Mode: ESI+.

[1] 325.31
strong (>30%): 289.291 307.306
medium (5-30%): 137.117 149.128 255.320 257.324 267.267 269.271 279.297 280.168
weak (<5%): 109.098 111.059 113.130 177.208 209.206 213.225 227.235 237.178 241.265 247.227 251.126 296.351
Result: Unknown. Eluted at 32.6 min.

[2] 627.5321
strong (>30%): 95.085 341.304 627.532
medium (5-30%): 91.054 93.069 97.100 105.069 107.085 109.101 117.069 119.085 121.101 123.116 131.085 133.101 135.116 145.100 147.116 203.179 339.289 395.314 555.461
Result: Low-mass fragments fit 147.116 C11H15+, 145.100 C11H13+, 135.116 C10H15+, 133.101 C10H13+, 131.085 C10H11+, 123.116 C9H15+, 121.101 C9H13+, 119.085 C9H11+, 117.069 C9H9+, 109.101 C8H13+, 107.085 C8H11+, 105.069 C8H9+, 97.100 C7H13+, 95.085 C7H11+, 93.069 C7H9+, 91.054 C7H7+. Possible markers: 91.054 (benzyl or tropylium). Eluted at 33.2 min.

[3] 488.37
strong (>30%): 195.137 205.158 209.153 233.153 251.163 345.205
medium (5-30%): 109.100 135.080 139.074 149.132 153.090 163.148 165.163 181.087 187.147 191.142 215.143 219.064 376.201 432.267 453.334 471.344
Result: Low-mass fragments fit 165.163 C12H21+, 163.148 C12H19+, 149.132 C11H17+, 109.100 C8H13+. Eluted at 33.4 min.

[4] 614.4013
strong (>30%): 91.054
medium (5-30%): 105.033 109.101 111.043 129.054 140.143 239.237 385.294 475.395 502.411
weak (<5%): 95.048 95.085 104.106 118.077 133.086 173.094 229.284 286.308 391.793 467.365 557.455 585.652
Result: Low-mass fragments fit 140.143 C9H18N+, 109.101 C8H13+, 91.054 C7H7+. Possible markers: 91.054 (benzyl or tropylium). Eluted at 33.9 min.

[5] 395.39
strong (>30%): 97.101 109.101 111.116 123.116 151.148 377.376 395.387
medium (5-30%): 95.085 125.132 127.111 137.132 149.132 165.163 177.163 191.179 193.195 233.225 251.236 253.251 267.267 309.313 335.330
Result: Low-mass fragments fit 165.163 C12H21+, 151.148 C11H19+, 149.132 C11H17+, 137.132 C10H17+, 125.132 C9H17+, 123.116 C9H15+, 111.116 C8H15+, 109.101 C8H13+, 97.101 C7H13+, 95.085 C7H11+. Eluted at 34.3 min.

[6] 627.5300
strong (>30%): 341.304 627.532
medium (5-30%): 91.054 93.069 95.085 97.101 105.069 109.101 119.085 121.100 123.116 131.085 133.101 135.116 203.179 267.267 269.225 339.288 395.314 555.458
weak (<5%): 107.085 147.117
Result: Low-mass fragments fit 135.116 C10H15+, 133.101 C10H13+, 131.085 C10H11+, 123.116 C9H15+, 121.100 C9H13+, 119.085 C9H11+, 109.101 C8H13+, 105.069 C8H9+, 97.101 C7H13+, 95.085 C7H11+, 93.069 C7H9+, 91.054 C7H7+. Eluted at 34.3 min.

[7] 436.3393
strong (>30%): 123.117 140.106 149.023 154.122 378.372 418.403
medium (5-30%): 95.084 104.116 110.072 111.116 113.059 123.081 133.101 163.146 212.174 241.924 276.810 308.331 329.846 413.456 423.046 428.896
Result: Low-mass fragments fit 154.122 C9H16NO+, 133.101 C10H13+, 123.117 C9H15+, 123.081 C8H11O+, 111.116 C8H15+, 95.084 C7H11+. Eluted at 34.3 min.

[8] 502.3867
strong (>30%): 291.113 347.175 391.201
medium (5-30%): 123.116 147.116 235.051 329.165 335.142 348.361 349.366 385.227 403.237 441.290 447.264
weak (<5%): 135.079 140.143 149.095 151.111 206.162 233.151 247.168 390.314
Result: Low-mass fragments fit 147.116 C11H15+, 123.116 C9H15+. Eluted at 34.4 min.

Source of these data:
Organism: Homo sapiens
Instrument: LTQ Orbitrap Velos
Extract: MPLEx chloroform phase (lipids)
Time: 0 h
Material: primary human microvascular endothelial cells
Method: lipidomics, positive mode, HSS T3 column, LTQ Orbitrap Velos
Treatment: icMERS-CoV infection
Study: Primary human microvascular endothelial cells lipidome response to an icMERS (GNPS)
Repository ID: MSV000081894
